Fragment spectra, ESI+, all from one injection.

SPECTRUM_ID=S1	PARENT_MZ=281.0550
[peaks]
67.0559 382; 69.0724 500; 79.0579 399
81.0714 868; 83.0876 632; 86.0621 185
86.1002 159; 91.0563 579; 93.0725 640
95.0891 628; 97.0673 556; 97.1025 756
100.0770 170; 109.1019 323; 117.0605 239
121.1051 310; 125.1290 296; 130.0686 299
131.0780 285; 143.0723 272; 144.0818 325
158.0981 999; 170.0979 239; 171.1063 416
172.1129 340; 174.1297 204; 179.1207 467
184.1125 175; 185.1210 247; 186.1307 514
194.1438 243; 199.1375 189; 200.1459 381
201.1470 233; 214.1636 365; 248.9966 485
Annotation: By mass alone: 100.0770 C5H10NO+. Eluted at 9.4 min.

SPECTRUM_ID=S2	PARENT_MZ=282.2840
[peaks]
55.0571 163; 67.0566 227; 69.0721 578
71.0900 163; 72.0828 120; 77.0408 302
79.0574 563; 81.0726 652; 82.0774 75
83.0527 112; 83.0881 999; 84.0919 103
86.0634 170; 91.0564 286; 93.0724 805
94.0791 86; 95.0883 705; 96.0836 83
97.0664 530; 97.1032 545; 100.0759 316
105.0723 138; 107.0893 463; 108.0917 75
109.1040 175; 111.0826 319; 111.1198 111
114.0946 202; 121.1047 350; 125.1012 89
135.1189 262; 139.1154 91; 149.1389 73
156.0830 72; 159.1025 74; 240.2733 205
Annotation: Mass differences fit C2H2O to 240.2733. Eluted at 9.4 min.

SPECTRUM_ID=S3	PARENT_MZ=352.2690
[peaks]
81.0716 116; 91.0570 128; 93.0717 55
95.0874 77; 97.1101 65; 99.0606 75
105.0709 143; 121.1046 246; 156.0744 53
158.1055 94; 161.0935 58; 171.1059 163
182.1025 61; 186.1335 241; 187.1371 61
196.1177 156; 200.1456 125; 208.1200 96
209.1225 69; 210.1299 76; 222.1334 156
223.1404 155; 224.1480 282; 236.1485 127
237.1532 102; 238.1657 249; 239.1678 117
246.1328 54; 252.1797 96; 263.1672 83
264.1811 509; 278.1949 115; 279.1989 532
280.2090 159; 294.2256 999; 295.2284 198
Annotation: By mass alone: 105.0709 C8H9+. Eluted at 9.5 min.

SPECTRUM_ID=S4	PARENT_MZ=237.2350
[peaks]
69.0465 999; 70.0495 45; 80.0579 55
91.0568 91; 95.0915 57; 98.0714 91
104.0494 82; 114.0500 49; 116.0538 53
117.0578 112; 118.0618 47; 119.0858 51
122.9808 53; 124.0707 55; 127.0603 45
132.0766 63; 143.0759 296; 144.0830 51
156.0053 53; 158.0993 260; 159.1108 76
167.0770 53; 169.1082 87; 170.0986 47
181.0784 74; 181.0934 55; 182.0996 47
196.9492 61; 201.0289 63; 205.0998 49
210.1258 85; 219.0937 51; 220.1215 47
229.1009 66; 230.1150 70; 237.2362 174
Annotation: Not annotated. Eluted at 9.5 min.

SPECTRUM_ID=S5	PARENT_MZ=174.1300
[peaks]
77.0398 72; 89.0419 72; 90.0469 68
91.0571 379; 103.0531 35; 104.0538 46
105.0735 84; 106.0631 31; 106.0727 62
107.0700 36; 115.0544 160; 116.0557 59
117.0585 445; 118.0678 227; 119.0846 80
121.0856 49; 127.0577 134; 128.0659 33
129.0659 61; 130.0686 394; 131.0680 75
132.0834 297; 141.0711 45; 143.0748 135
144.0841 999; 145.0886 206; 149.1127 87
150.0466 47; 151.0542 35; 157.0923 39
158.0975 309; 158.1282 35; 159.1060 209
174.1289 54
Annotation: Ion formula probably C12H16N+. This scan alone may not settle the call. Much of the strong signal is not assigned to this ion. Eluted at 9.6 min.

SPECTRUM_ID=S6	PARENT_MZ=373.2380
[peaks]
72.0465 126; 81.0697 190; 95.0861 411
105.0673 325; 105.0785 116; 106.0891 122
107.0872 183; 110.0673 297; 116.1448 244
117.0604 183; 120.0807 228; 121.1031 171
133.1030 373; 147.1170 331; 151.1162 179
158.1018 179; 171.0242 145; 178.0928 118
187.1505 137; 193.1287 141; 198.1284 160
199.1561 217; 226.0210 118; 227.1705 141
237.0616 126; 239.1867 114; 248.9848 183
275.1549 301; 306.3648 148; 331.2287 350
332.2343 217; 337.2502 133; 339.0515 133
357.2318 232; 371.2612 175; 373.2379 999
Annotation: By mass alone: 116.1448 C7H18N+, 95.0861 C7H11+, 81.0697 C6H9+. Eluted at 9.6 min.

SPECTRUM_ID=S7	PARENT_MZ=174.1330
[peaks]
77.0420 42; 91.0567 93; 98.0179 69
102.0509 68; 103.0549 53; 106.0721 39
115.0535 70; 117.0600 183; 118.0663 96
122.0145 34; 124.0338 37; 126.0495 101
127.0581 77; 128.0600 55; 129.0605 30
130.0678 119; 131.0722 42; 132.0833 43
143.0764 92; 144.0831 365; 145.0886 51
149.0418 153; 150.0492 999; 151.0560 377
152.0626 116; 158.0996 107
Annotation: No annotation. Eluted at 9.6 min.

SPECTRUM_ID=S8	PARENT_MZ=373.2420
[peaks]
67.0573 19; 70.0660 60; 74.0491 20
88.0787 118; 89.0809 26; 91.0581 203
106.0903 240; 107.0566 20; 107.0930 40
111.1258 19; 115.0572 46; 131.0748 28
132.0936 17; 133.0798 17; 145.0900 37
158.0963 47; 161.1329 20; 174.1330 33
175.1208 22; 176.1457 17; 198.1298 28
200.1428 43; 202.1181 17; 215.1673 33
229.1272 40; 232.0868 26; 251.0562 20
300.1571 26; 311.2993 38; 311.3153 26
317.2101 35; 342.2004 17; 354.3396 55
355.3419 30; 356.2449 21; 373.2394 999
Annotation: By mass alone: 161.1329 C12H17+, 70.0660 C4H8N+. Commonly read as 70.0660 (proline immonium), though other structures fit. Eluted at 9.6 min.

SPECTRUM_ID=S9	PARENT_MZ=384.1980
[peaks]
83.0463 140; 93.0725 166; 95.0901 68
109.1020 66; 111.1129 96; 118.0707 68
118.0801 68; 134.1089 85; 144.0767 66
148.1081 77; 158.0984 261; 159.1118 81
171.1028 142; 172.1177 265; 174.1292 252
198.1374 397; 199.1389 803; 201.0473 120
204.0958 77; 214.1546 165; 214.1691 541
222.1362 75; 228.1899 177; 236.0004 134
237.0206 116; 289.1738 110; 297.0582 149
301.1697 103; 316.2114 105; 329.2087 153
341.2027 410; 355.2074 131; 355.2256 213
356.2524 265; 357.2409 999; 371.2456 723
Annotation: By mass alone: 174.1292 C12H16N+, 171.1028 C9H15O3+, 109.1020 C8H13+. Eluted at 9.7 min.

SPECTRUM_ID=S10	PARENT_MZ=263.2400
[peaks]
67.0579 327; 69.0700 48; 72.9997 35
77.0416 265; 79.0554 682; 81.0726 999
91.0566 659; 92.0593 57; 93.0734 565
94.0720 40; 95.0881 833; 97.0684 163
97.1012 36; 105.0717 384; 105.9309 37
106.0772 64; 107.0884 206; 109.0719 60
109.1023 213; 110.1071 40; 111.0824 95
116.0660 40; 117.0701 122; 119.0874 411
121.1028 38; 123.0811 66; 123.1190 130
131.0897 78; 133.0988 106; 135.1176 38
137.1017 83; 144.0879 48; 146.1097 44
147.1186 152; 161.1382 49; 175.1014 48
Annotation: By mass alone: 147.1186 C11H15+, 109.1023 C8H13+, 79.0554 C6H7+. Eluted at 9.8 min.

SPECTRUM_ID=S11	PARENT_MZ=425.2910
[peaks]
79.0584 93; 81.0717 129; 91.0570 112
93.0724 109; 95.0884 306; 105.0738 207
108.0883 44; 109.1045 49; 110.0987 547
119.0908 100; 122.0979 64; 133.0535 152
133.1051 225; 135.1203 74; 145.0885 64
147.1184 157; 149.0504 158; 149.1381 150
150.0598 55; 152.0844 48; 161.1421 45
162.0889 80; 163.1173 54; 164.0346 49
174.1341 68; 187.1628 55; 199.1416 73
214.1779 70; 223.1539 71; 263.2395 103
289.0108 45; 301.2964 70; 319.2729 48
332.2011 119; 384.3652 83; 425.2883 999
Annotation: By mass alone: 147.1184 C11H15+, 122.0979 C8H12N+. Eluted at 9.9 min.

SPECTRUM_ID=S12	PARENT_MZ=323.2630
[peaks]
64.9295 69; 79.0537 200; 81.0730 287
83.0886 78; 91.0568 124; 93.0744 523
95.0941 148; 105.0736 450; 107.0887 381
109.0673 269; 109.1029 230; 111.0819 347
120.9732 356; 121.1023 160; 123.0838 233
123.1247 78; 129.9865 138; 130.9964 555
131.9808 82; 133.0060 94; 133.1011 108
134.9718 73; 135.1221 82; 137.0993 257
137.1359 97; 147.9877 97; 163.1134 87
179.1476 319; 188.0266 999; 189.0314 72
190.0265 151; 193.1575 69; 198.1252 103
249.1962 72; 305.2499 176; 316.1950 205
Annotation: By mass alone: 121.1023 C9H13+, 111.0819 C7H11O+. Eluted at 10.0 min.

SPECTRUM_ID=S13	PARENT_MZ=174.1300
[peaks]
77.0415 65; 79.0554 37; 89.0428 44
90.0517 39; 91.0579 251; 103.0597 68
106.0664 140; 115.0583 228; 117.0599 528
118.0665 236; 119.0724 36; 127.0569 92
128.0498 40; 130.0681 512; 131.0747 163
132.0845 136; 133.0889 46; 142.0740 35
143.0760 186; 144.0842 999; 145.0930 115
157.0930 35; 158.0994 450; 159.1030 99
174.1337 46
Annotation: Mass differences fit C4H8 to 118.0665, C5H8 to 106.0664. By mass alone: 118.0665 C8H8N+, 106.0664 C7H8N+. Eluted at 10.0 min.

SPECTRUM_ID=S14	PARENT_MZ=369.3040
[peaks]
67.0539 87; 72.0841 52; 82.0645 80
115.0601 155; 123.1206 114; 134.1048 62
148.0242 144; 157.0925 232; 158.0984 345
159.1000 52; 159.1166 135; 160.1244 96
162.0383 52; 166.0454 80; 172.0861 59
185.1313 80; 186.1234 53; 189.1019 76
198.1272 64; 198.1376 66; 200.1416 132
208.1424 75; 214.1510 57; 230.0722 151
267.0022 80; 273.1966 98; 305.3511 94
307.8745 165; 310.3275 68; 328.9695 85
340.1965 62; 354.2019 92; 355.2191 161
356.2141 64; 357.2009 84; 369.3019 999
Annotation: By mass alone: 67.0539 C5H7+. Eluted at 10.0 min.

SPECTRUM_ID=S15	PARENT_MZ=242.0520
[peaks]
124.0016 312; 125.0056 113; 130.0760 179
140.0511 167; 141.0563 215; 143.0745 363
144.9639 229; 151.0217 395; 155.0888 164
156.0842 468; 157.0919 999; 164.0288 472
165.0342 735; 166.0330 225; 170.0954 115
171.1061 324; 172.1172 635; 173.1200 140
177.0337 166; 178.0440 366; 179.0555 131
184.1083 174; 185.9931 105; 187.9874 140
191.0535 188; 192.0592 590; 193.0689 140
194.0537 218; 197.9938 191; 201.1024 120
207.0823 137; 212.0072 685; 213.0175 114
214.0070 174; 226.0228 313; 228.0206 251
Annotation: Unassigned. Eluted at 10.2 min.

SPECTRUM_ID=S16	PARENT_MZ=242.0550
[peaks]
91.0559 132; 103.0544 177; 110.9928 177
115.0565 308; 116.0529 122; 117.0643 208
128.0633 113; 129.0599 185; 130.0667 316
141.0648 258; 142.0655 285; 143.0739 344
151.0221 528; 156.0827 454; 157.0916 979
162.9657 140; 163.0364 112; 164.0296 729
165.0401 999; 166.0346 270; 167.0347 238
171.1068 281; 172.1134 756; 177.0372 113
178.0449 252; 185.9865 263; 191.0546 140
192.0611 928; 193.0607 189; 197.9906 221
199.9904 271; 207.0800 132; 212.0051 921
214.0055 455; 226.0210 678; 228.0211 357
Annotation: By mass alone: 142.0655 C10H8N+, 103.0544 C8H7+. Eluted at 10.2 min.

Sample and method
Species: Bacillus velezensis and Burkholderia glumae
Mass spectrometer: Xevo G2 Q-Tof
Preparation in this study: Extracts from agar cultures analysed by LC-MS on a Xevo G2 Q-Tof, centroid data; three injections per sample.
Treatment: co-culture with B. glumae
Setting: co-culture zone, pathogen side
Project: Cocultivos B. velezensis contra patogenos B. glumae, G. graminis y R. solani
